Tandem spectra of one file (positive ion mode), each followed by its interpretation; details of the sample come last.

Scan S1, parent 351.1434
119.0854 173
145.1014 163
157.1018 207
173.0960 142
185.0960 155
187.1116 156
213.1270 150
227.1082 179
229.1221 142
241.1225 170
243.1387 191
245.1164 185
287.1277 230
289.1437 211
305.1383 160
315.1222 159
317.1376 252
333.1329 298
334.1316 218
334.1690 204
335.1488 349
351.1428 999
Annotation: C18H23O7+; most likely C18H22O7 as [M+H]+. No structure assigned. Retention 322 s.
Peak assignments: m/z 351.1428 C18H23O7+ precursor | m/z 333.1329 C18H21O6+ (H2O lost) | m/z 315.1222 C18H19O5+ (2 H2O lost) | m/z 305.1383 C17H21O5+ (CH2O2 lost) | m/z 289.1437 C17H21O4+ (CH2O3 lost) | m/z 287.1277 C17H19O4+ (CH2O2 + H2O lost) | m/z 245.1164 C15H17O3+ | m/z 243.1387 C16H19O2+ | m/z 241.1225 C16H17O2+ | m/z 229.1221 C15H17O2+ | m/z 227.1082 C15H15O2+ | m/z 213.1270 C15H17O+ | m/z 187.1116 C13H15O+ | m/z 185.0960 C13H13O+ | m/z 173.0960 C12H13O+ | m/z 157.1018 C12H13+ | m/z 145.1014 C11H13+ | m/z 119.0854 C9H11+

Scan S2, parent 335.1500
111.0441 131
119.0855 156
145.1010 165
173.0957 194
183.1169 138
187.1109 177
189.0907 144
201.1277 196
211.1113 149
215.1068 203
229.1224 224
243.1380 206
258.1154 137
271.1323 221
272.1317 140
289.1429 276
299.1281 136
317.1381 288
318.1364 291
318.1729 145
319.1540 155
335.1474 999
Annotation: C18H23O6+; most likely C18H22O6 as [M+H]+. No structure assigned. Retention 322 s.
Peak assignments: m/z 335.1474 C18H23O6+ precursor | m/z 317.1381 C18H21O5+ (H2O lost) | m/z 299.1281 C18H19O4+ (2 H2O lost) | m/z 289.1429 C17H21O4+ (CH2O2 lost) | m/z 271.1323 C17H19O3+ (CH2O2 + H2O lost) | m/z 243.1380 C16H19O2+ (C2H4O4 lost) | m/z 229.1224 C15H17O2+ | m/z 215.1068 C14H15O2+ | m/z 211.1113 C15H15O+ | m/z 201.1277 C14H17O+ | m/z 189.0907 C12H13O2+ | m/z 187.1109 C13H15O+ | m/z 183.1169 C14H15+ | m/z 173.0957 C12H13O+ | m/z 145.1010 C11H13+ | m/z 119.0855 C9H11+ | m/z 111.0441 C6H7O2+

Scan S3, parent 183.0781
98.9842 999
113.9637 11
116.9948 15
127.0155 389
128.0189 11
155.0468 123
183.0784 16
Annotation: Likely Triethyl phosphate, CCOP(=O)(OCC)OCC or a close isomer (C6H15O4P, [M+H]+). Likely class: Organic phosphoric acids and derivatives. Retention 323 s.
Peak assignments: m/z 183.0784 C6H16O4P+ precursor | m/z 155.0468 C4H12O4P+ (C2H4 lost) | m/z 127.0155 C2H8O4P+ (C4H8 lost) | m/z 98.9842 H4O4P+ (C6H12 lost)
Structure candidates for C6H15O4P [M+H]+, most likely first: 0.49 Triethyl phosphate, CCOP(=O)(OCC)OCC | 0.51 none of these

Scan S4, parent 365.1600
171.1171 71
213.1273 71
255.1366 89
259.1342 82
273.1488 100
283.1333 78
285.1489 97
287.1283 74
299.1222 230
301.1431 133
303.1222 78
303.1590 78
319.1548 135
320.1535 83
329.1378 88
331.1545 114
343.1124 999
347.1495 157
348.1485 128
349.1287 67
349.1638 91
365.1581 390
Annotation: C19H25O7+; most likely C19H24O7 as [M+H]+. No structure assigned. Retention 325 s.

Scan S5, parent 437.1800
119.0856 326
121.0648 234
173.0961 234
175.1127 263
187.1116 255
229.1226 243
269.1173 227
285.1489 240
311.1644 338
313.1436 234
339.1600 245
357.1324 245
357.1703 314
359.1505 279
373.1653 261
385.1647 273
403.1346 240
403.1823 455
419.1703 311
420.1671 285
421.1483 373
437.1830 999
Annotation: Best ion formula, uncertain: C22H29O9+. Retention 327 s.
Peak assignments: m/z 437.1830 C22H29O9+ precursor | m/z 421.1483 C21H25O9+ (CH4 lost) | m/z 419.1703 C22H27O8+ (H2O lost) | m/z 373.1653 C21H25O6+ (CH2O2 + H2O lost) | m/z 359.1505 C20H23O6+ (C2H6O3 lost) | m/z 357.1703 C21H25O5+ (CH4O4 lost) | m/z 357.1324 C20H21O6+ (C2H8O3 lost) | m/z 339.1600 C21H23O4+ (CH6O5 lost) | m/z 313.1436 C19H21O4+ | m/z 311.1644 C20H23O3+ | m/z 285.1489 C18H21O3+ | m/z 269.1173 C17H17O3+ | m/z 229.1226 C15H17O2+ | m/z 187.1116 C13H15O+ | m/z 175.1127 C12H15O+ | m/z 173.0961 C12H13O+ | m/z 121.0648 C8H9O+ | m/z 119.0856 C9H11+

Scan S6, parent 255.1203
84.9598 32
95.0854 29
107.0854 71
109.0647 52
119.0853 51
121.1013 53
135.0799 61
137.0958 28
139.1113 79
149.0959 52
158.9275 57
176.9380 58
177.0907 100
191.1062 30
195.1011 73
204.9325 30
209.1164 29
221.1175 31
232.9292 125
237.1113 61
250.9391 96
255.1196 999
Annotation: Best ion formula, uncertain: C11H20NaO5+. A better scan would help confirm this. Retention 328 s.
Peak assignments: m/z 255.1196 C11H20NaO5+ precursor | m/z 237.1113 C11H18NaO4+ (H2O lost) | m/z 195.1011 C11H15O3+ (H5NaO2 lost) | m/z 177.0907 C11H13O2+ (H7NaO3 lost) | m/z 149.0959 C10H13O+ | m/z 139.1113 C9H15O+ | m/z 137.0958 C9H13O+ | m/z 135.0799 C9H11O+ | m/z 121.1013 C9H13+ | m/z 119.0853 C9H11+ | m/z 109.0647 C7H9O+ | m/z 107.0854 C8H11+ | m/z 95.0854 C7H11+

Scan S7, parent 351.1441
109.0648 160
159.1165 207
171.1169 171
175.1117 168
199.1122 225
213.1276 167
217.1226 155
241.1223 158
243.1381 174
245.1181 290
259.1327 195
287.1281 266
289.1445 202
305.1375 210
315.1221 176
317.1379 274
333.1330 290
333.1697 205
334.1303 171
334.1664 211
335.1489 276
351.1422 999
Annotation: C18H23O7+; most likely C18H22O7 as [M+H]+. No structure assigned. Retention 328 s.
Peak assignments: m/z 351.1422 C18H23O7+ precursor | m/z 333.1330 C18H21O6+ (H2O lost) | m/z 315.1221 C18H19O5+ (2 H2O lost) | m/z 305.1375 C17H21O5+ (CH2O2 lost) | m/z 289.1445 C17H21O4+ (CH2O3 lost) | m/z 287.1281 C17H19O4+ (CH2O2 + H2O lost) | m/z 259.1327 C16H19O3+ (C2H4O4 lost) | m/z 245.1181 C15H17O3+ | m/z 243.1381 C16H19O2+ | m/z 241.1223 C16H17O2+ | m/z 217.1226 C14H17O2+ | m/z 213.1276 C15H17O+ | m/z 199.1122 C14H15O+ | m/z 175.1117 C12H15O+ | m/z 171.1169 C13H15+ | m/z 159.1165 C12H15+ | m/z 109.0648 C7H9O+

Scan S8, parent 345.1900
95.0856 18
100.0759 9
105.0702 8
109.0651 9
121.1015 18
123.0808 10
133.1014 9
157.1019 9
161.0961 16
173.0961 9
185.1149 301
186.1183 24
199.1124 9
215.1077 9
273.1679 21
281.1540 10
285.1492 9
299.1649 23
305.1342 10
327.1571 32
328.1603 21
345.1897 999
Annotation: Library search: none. Tentative formulas, best first: C18H25N4O3+ (score 0.47, explains 80%). Small ions: 121.1015 C9H13+, 95.0856 C7H11+. Retention 329 s.

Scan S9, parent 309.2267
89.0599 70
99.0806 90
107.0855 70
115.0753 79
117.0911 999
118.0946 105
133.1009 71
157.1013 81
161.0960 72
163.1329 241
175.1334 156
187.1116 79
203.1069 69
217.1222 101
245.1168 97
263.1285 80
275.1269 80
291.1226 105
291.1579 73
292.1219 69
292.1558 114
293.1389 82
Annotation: Best ion formula, uncertain: C15H33O6+. Retention 329 s.
Peak assignments: m/z 175.1334 C9H19O3+ | m/z 163.1329 C8H19O3+ | m/z 161.0960 C11H13O+ | m/z 157.1013 C12H13+ | m/z 133.1009 C10H13+ | m/z 117.0911 C6H13O2+ | m/z 115.0753 C6H11O2+ | m/z 107.0855 C8H11+ | m/z 99.0806 C6H11O+ | m/z 89.0599 C4H9O2+
Structure candidates for C15H32O6 [M+H]+, most likely first: 0.34 PPG (5), CC(O)COC(C)COC(C)COC(C)COC(C)CO | 0.04 CC(O)COCC(C)OC(C)COCC(C)OC(C)CO | 0.03 CC(O)COC(C)COCC(C)OCC(C)OCC(C)O | 0.59 none of these

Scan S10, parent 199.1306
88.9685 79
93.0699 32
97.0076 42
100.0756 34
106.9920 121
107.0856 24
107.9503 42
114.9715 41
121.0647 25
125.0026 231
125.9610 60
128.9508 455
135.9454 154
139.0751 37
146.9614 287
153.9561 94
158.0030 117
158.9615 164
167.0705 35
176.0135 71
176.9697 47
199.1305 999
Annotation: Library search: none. No formula scored well. Retention 329 s.

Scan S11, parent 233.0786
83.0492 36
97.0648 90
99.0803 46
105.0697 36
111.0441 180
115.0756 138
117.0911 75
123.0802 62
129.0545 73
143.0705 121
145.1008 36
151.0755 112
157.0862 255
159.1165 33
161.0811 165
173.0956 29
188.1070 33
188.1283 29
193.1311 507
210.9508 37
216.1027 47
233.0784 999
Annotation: Best ion formula, uncertain: C11H14NaO4+. A better scan would help confirm this. Retention 329 s.
Peak assignments: m/z 233.0784 C11H14NaO4+ precursor | m/z 161.0811 C7H13O4+ (C4HNa lost) | m/z 157.0862 C8H13O3+ (C3HNaO lost) | m/z 151.0755 C9H11O2+ (C2H3NaO2 lost) | m/z 143.0705 C7H11O3+ (C4H3NaO lost) | m/z 129.0545 C6H9O3+ | m/z 123.0802 C8H11O+ | m/z 115.0756 C6H11O2+ | m/z 111.0441 C6H7O2+ | m/z 105.0697 C8H9+ | m/z 99.0803 C6H11O+ | m/z 97.0648 C6H9O+ | m/z 83.0492 C5H7O+

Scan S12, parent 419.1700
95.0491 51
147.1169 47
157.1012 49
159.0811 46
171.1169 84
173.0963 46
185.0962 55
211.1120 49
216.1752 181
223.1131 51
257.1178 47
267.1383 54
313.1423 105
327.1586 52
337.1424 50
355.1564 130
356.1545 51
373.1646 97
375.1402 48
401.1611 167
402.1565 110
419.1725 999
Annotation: Best ion formula, uncertain: C22H27O8+. Retention 330 s.
Peak assignments: m/z 419.1725 C22H27O8+ precursor | m/z 401.1611 C22H25O7+ (H2O lost) | m/z 373.1646 C21H25O6+ (CH2O2 lost) | m/z 355.1564 C21H23O5+ (CH2O2 + H2O lost) | m/z 337.1424 C21H21O4+ (CH6O4 lost) | m/z 327.1586 C20H23O4+ (C2H4O4 lost) | m/z 313.1423 C19H21O4+ | m/z 267.1383 C18H19O2+ | m/z 257.1178 C16H17O3+ | m/z 223.1131 C16H15O+ | m/z 211.1120 C15H15O+ | m/z 185.0962 C13H13O+ | m/z 173.0963 C12H13O+ | m/z 171.1169 C13H15+ | m/z 159.0811 C11H11O+ | m/z 157.1012 C12H13+ | m/z 147.1169 C11H15+ | m/z 95.0491 C6H7O+

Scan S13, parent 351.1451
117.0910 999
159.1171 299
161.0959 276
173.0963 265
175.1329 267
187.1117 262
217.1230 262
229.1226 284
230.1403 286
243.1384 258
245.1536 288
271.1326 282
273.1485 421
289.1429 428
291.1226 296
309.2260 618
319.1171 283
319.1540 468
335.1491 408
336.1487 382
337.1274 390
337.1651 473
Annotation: Best ion formula, uncertain: C18H23O7+. A better scan would help confirm this. Retention 330 s.
Peak assignments: m/z 337.1274 C17H21O7+ (CH2 lost) | m/z 319.1171 C17H19O6+ (CH4O lost) | m/z 291.1226 C16H19O5+ (C2H4O2 lost) | m/z 289.1429 C17H21O4+ (CH2O3 lost) | m/z 273.1485 C17H21O3+ (CH2O4 lost) | m/z 271.1326 C17H19O3+ (CH4O4 lost) | m/z 245.1536 C16H21O2+ | m/z 243.1384 C16H19O2+ | m/z 229.1226 C15H17O2+ | m/z 217.1230 C14H17O2+ | m/z 187.1117 C13H15O+ | m/z 173.0963 C12H13O+ | m/z 161.0959 C11H13O+ | m/z 159.1171 C12H15+ | m/z 117.0910 C6H13O2+

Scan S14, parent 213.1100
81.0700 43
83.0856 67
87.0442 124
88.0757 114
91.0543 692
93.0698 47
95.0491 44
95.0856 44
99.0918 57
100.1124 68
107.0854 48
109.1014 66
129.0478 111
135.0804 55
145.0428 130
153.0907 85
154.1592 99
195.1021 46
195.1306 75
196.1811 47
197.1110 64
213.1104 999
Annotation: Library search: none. No formula scored well. Small ions: 88.0757 C4H10NO+, 87.0442 C4H7O2+, 83.0856 C6H11+. Retention 331 s.

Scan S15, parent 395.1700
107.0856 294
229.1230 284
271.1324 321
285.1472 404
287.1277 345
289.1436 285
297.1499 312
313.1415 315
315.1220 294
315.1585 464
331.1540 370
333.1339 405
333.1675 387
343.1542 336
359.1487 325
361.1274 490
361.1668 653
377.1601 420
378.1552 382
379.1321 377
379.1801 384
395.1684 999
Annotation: C20H27O8+; most likely C20H26O8 as [M+H]+. No structure assigned. Retention 332 s.
Peak assignments: m/z 395.1684 C20H27O8+ precursor | m/z 377.1601 C20H25O7+ (H2O lost) | m/z 361.1274 C19H21O7+ (CH6O lost) | m/z 359.1487 C20H23O6+ (2 H2O lost) | m/z 333.1675 C19H25O5+ (CH2O3 lost) | m/z 333.1339 C18H21O6+ (C2H6O2 lost) | m/z 331.1540 C19H23O5+ (CH2O2 + H2O lost) | m/z 315.1585 C19H23O4+ (CH4O4 lost) | m/z 315.1220 C18H19O5+ (C2H8O3 lost) | m/z 313.1415 C19H21O4+ (CH6O4 lost) | m/z 297.1499 C19H21O3+ (CH6O5 lost) | m/z 289.1436 C17H21O4+ | m/z 287.1277 C17H19O4+ | m/z 285.1472 C18H21O3+ | m/z 271.1324 C17H19O3+ | m/z 229.1230 C15H17O2+ | m/z 107.0856 C8H11+

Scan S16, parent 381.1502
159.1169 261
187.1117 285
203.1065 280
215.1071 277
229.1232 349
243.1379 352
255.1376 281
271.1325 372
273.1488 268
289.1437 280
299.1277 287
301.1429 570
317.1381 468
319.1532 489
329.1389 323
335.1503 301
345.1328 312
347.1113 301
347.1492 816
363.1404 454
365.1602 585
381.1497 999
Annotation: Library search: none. No formula scored well. Mass differences fit H2O to 363.1404. Small ions: 159.1169 C12H15+. Retention 332 s.

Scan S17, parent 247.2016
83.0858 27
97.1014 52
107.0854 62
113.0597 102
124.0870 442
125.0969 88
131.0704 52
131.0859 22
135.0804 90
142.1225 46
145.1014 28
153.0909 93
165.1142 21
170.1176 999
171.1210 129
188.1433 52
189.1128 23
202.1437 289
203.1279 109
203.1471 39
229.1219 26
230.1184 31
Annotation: Best ion formula, uncertain: C12H27N2O3+. Retention 333 s.
Peak assignments: m/z 202.1437 C10H20NO3+ (C2H7N lost) | m/z 170.1176 C9H16NO2+ (C3H11NO lost) | m/z 142.1225 C8H16NO+ | m/z 135.0804 C9H11O+ | m/z 131.0704 C6H11O3+ | m/z 125.0969 C8H13O+ | m/z 113.0597 C6H9O2+ | m/z 107.0854 C8H11+ | m/z 97.1014 C7H13+

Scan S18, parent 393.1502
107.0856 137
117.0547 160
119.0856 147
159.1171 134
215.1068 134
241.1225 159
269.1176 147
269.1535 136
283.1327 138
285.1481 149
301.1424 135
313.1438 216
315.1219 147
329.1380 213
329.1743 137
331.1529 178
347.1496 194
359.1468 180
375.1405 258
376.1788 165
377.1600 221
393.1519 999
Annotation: Reads as metal adduct ion. Retention 333 s.

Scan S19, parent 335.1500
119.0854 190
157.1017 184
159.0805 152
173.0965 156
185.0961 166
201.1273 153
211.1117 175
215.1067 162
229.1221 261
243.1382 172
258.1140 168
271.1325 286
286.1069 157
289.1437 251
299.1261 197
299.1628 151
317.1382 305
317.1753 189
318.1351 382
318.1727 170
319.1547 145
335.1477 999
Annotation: Best ion formula, uncertain: C18H23O6+. Retention 334 s.
Peak assignments: m/z 335.1477 C18H23O6+ precursor | m/z 317.1382 C18H21O5+ (H2O lost) | m/z 299.1261 C18H19O4+ (2 H2O lost) | m/z 289.1437 C17H21O4+ (CH2O2 lost) | m/z 271.1325 C17H19O3+ (CH2O2 + H2O lost) | m/z 243.1382 C16H19O2+ (C2H4O4 lost) | m/z 229.1221 C15H17O2+ | m/z 215.1067 C14H15O2+ | m/z 211.1117 C15H15O+ | m/z 201.1273 C14H17O+ | m/z 185.0961 C13H13O+ | m/z 173.0965 C12H13O+ | m/z 159.0805 C11H11O+ | m/z 157.1017 C12H13+ | m/z 119.0854 C9H11+

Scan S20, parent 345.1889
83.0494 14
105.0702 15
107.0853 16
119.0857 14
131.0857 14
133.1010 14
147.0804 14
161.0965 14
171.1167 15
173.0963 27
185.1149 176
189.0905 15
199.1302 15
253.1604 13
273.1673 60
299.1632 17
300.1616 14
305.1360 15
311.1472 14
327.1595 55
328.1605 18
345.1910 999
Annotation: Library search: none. No formula scored well. Small ions: 171.1167 C13H15+, 133.1010 C10H13+, 131.0857 C10H11+, 119.0857 C9H11+, 107.0853 C8H11+, 105.0702 C8H9+. Retention 334 s.

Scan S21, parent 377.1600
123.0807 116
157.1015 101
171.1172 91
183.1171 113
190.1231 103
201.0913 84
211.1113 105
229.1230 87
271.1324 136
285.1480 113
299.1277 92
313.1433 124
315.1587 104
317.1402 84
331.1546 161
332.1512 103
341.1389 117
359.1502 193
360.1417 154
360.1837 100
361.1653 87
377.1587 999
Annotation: C20H25O7+; most likely C20H24O7 as [M+H]+. No structure assigned. Retention 335 s.
Peak assignments: m/z 377.1587 C20H25O7+ precursor | m/z 359.1502 C20H23O6+ (H2O lost) | m/z 341.1389 C20H21O5+ (2 H2O lost) | m/z 331.1546 C19H23O5+ (CH2O2 lost) | m/z 317.1402 C18H21O5+ (C2H4O2 lost) | m/z 315.1587 C19H23O4+ (CH2O3 lost) | m/z 313.1433 C19H21O4+ (CH2O2 + H2O lost) | m/z 299.1277 C18H19O4+ (C2H6O3 lost) | m/z 285.1480 C18H21O3+ (C2H4O4 lost) | m/z 271.1324 C17H19O3+ | m/z 229.1230 C15H17O2+ | m/z 211.1113 C15H15O+ | m/z 201.0913 C13H13O2+ | m/z 183.1171 C14H15+ | m/z 171.1172 C13H15+ | m/z 157.1015 C12H13+ | m/z 123.0807 C8H11O+
Structure candidates for C20H24O7 [M+H]+, most likely first: 0.14 Ailanthone, C=C1C(O)C2(O)OCC34C(CC5C(C)=CC(=O)C(O)C5(C)C23)OC(=O)CC14 | 0.06 Shinjudilactone, CC1=CC(=O)C(O)C2(C)C1CC1OC(=O)CC3C(C)C4(O)C(=O)OCC13C42 | 0.80 none of these

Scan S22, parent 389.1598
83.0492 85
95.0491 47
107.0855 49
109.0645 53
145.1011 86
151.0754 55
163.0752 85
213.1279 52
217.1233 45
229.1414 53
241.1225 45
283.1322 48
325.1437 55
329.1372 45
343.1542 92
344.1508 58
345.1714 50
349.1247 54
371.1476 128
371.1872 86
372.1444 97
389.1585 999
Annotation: C21H25O7+; most likely C21H24O7 as [M+H]+. No structure assigned. Retention 336 s.
Peak assignments: m/z 389.1585 C21H25O7+ precursor | m/z 371.1476 C21H23O6+ (H2O lost) | m/z 345.1714 C20H25O5+ (CO2 lost) | m/z 343.1542 C20H23O5+ (CH2O2 lost) | m/z 329.1372 C19H21O5+ (C2H4O2 lost) | m/z 325.1437 C20H21O4+ (CH2O2 + H2O lost) | m/z 283.1322 C18H19O3+ | m/z 241.1225 C16H17O2+ | m/z 217.1233 C14H17O2+ | m/z 213.1279 C15H17O+ | m/z 163.0752 C10H11O2+ | m/z 151.0754 C9H11O2+ | m/z 145.1011 C11H13+ | m/z 109.0645 C7H9O+ | m/z 107.0855 C8H11+ | m/z 95.0491 C6H7O+ | m/z 83.0492 C5H7O+

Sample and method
Source given for the study: environmental samples
Mass spectrometer: Q Exactive
Preparation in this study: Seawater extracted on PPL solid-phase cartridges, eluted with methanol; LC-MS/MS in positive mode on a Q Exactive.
Extract: PPL solid-phase extraction
Method: positive mode
Material: seawater dissolved organic matter
Title: Marine DOM Hawaii K-Bay Survey
